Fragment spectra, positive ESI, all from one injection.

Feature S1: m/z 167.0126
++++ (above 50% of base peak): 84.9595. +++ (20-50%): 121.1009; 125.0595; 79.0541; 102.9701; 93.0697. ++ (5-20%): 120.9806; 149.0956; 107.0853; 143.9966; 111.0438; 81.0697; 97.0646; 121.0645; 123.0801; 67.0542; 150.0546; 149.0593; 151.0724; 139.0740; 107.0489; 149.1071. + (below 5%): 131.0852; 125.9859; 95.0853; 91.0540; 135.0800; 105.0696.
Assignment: Reads as calcium adduct ion (CaC5H7N2O2+). A better scan would help confirm this. Confidence 0.87. Retention time: 129 s.

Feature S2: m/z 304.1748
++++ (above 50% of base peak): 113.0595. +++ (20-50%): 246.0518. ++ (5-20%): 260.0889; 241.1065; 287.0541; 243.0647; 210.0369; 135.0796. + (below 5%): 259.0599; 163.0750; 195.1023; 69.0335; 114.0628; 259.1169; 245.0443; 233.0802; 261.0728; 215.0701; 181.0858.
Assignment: Tentatively C=C(C)C(=O)OCCOCCOCCOC(=O)C(=C)C (C14H22O6, [M+NH4]+). Class: Carboxylic acids and derivatives. Confidence 0.63. Retention time: 127 s.
Structure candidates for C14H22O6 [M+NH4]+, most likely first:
  C=C(C)C(=O)OCCOCCOCCOC(=O)C(=C)C, p=63%
  not listed, p=37%
Peak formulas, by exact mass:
  113.0595 C6H9O2+
  135.0796 C9H11O+
  163.0750 C10H11O2+
  241.1065 C12H17O5+

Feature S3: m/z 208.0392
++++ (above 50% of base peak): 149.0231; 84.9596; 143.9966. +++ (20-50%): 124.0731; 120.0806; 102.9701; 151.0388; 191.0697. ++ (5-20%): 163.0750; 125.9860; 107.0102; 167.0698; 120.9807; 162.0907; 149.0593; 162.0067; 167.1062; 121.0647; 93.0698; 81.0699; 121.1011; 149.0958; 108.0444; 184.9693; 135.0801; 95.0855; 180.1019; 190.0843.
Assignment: Likely inorganic or metal-containing ion. A better scan would help confirm this. Confidence 0.78. Retention time: 126 s.

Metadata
Sample origin: Alternaria
Instrument: Q Exactive
Preparation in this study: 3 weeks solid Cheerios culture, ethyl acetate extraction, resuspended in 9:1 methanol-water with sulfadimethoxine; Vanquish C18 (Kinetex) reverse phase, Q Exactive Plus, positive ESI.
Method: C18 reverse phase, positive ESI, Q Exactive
Time: 3 weeks
Material: fungal culture extract
Extract: ethyl acetate
Title: Chemical and Genetic Fungal Diversity
Tags: LCMS, ALTERNARIA
Repository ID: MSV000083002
